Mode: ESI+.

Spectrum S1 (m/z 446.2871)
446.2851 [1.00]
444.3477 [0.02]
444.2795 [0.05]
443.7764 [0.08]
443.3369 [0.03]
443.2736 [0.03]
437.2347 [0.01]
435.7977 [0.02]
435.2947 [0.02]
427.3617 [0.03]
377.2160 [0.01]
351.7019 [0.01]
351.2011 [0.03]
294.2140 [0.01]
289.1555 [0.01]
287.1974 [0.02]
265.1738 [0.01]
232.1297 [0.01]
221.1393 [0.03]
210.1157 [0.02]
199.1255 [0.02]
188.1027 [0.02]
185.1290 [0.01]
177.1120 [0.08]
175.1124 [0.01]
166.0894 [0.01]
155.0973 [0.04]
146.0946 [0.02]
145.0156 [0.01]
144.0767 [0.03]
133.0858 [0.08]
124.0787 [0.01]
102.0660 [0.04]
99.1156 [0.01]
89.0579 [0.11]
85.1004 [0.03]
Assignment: Low-mass fragments fit 133.0858 C6H13O3+, 102.0660 C3H8N3O+, 85.1004 C6H13+. Observed at 380 s.

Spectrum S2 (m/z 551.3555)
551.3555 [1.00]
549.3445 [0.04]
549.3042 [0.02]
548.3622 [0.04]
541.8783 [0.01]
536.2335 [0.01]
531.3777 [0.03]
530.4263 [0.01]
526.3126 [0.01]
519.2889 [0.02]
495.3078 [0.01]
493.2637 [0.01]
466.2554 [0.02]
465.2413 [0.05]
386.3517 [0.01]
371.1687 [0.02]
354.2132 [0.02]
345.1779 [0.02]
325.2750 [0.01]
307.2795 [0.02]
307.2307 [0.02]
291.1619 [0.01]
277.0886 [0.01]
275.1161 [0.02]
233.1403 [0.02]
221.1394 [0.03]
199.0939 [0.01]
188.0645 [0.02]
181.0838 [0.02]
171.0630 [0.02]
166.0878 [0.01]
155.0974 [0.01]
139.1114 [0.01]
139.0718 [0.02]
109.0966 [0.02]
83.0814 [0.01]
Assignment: Ion formula probably C29H52NaO8+. This ion alone may not settle the call. Observed at 374 s.

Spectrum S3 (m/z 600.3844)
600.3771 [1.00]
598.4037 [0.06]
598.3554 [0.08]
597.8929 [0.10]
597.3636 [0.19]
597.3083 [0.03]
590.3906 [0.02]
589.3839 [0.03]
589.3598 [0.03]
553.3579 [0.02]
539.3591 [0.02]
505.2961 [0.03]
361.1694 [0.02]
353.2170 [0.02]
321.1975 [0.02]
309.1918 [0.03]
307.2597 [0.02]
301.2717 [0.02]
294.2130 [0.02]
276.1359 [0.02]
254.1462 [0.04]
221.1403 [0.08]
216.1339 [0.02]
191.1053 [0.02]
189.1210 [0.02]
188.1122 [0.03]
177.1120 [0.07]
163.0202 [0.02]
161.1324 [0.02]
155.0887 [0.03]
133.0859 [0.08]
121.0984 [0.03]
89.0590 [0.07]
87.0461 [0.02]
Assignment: Low-mass fragments fit 161.1324 C12H17+, 133.0859 C6H13O3+, 89.0590 C4H9O2+. Observed at 376 s.

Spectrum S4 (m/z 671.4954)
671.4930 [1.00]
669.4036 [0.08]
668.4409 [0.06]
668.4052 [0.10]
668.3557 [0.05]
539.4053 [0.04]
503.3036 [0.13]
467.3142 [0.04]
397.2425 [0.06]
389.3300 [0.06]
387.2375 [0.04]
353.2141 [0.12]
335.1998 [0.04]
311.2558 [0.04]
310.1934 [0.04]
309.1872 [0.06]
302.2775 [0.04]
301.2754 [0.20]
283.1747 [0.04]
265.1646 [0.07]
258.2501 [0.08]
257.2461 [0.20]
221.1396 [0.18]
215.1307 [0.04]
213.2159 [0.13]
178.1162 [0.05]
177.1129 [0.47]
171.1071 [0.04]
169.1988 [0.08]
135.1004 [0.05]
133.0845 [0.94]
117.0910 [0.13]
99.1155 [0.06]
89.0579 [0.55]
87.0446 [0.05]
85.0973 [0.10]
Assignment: Ion formula probably C34H71O12+. This scan alone may not settle the call. Observed at 384 s.

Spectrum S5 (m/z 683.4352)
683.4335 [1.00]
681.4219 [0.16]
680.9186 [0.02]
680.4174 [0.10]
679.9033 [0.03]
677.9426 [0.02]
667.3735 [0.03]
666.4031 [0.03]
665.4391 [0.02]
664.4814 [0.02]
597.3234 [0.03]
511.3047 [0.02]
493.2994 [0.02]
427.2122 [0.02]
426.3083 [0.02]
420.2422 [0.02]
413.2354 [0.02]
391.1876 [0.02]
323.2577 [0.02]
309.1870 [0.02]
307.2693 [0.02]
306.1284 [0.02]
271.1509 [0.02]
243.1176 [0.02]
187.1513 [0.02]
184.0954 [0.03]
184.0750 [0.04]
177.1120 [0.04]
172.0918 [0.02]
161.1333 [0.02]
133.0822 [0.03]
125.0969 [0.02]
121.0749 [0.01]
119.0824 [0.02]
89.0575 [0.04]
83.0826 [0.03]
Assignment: Ion formula probably C37H63O11+. This scan alone may not settle the call. Observed at 374 s.

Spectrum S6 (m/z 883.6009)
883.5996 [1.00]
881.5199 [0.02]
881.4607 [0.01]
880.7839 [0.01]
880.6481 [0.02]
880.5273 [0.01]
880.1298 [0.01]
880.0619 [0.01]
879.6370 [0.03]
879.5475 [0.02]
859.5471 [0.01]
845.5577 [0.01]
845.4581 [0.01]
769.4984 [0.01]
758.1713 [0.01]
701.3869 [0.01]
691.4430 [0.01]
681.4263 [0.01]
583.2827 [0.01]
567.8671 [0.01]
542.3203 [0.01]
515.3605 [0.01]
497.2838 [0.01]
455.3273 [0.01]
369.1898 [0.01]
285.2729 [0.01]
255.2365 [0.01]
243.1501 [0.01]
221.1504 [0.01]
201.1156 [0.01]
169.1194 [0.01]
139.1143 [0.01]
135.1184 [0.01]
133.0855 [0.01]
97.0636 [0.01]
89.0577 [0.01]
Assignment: Ion formula probably C54H84NaO8+. This ion alone may not settle the call. Observed at 392 s.

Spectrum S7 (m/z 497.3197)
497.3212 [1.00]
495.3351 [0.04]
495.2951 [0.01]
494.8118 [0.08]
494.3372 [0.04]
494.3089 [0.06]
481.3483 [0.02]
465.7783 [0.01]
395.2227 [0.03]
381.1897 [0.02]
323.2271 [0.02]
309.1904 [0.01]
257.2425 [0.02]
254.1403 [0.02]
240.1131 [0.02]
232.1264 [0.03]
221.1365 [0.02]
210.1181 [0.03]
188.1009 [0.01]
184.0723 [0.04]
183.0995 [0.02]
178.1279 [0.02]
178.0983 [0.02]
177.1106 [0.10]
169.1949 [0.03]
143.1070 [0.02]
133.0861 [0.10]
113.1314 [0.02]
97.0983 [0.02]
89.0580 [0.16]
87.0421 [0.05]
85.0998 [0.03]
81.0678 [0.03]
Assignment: Low-mass fragments fit 169.1949 C12H25+, 143.1070 C8H15O2+, 133.0861 C6H13O3+. Observed at 390 s.

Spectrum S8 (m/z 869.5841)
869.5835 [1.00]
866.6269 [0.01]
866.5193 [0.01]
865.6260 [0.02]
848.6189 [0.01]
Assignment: Ion formula probably C42H86NaO16+. This ion alone may not settle the call. Observed at 381 s.

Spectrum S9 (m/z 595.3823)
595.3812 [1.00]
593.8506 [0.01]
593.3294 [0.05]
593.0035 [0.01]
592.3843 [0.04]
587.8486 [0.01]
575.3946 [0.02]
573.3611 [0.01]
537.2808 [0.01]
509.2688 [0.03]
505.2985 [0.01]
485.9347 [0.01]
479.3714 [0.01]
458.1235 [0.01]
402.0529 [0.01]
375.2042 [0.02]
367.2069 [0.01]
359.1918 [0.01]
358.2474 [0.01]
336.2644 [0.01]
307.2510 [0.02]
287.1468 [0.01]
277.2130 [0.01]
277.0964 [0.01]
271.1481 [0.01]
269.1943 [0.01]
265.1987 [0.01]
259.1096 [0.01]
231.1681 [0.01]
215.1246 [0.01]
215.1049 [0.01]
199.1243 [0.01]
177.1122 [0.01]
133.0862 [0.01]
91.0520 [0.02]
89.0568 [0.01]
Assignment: Ion formula probably C33H55O9+. This scan alone may not settle the call. Observed at 374 s.

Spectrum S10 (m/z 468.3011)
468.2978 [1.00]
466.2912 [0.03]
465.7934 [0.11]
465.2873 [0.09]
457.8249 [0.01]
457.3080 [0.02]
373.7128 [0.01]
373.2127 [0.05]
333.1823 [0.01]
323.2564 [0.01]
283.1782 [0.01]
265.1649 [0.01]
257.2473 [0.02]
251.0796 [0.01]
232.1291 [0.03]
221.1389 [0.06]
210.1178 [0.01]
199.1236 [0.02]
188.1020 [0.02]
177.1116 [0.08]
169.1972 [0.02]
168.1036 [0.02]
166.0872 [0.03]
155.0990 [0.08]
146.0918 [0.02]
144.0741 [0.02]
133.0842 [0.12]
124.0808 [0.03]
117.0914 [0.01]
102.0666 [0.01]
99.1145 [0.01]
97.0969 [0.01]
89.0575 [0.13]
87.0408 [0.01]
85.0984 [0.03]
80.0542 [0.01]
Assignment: Low-mass fragments fit 146.0918 C5H12N3O2+, 117.0914 C6H13O2+. Observed at 379 s.

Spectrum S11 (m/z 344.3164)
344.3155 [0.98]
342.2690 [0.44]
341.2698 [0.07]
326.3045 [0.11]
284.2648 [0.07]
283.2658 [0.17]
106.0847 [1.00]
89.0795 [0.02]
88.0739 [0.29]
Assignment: The ion is C20H42NO3+. This scan alone may not settle the call. Some main peaks are unassigned, so the spectrum may be mixed. Observed at 388 s.

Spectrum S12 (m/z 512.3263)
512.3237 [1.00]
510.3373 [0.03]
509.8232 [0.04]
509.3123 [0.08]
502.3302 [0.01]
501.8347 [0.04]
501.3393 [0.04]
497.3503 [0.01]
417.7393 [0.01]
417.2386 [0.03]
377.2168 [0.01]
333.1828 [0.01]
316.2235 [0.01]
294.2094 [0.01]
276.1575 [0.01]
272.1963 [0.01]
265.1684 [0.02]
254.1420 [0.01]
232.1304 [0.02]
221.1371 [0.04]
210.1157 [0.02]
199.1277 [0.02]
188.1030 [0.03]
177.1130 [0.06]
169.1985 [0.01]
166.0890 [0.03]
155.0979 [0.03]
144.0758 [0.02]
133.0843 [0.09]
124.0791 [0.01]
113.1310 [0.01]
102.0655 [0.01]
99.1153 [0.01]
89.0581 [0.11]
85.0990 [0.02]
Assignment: Low-mass fragments fit 144.0758 C5H10N3O2+, 102.0655 C3H8N3O+. Observed at 378 s.

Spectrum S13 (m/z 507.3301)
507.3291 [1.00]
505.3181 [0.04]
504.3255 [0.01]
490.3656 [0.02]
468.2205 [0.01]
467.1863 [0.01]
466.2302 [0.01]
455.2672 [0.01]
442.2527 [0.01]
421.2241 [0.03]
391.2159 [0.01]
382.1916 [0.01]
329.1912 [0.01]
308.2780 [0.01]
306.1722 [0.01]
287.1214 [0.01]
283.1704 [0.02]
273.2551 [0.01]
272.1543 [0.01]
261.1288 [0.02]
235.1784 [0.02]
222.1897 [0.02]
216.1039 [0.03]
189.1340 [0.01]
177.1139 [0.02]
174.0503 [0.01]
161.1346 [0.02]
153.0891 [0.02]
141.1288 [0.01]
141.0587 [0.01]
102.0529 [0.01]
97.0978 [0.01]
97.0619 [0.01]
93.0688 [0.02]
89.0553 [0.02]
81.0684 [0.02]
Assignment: Ion formula probably C29H47O7+. This scan alone may not settle the call. Observed at 375 s.

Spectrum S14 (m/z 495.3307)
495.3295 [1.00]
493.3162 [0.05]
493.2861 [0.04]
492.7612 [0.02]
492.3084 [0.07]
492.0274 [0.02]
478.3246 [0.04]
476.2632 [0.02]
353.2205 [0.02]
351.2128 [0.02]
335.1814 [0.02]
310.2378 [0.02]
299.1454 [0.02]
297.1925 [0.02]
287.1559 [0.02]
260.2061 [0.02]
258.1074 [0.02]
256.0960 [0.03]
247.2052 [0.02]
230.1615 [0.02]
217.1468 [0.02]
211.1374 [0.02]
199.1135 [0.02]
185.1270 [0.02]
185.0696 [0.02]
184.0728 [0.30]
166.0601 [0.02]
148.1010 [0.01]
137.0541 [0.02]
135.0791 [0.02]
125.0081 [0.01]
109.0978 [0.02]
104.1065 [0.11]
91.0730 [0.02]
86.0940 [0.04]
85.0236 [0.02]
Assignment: Low-mass fragments fit 166.0601 C7H8N3O2+, 104.1065 C5H14NO+. Observed at 376 s.

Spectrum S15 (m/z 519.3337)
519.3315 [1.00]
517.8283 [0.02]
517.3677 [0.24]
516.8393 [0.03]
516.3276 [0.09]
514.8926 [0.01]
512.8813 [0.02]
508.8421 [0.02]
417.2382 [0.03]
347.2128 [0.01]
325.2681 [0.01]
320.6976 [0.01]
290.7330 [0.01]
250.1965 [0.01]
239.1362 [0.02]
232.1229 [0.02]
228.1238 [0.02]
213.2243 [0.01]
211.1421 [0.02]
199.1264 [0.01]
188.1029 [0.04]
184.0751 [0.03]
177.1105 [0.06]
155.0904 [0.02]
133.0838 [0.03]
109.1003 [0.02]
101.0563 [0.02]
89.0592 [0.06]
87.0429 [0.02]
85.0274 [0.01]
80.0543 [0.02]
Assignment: Low-mass fragments fit 109.1003 C8H13+, 89.0592 C4H9O2+. Observed at 391 s.

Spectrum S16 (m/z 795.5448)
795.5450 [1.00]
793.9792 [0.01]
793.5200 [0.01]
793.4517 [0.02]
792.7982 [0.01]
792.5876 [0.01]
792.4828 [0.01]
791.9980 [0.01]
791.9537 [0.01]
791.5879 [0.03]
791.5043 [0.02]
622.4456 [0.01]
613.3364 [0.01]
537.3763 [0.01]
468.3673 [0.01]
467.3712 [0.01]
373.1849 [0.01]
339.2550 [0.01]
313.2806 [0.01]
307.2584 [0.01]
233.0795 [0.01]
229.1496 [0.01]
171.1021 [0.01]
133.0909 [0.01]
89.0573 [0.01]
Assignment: Ion formula probably C39H80NaO14+. This ion alone may not settle the call. Observed at 393 s.
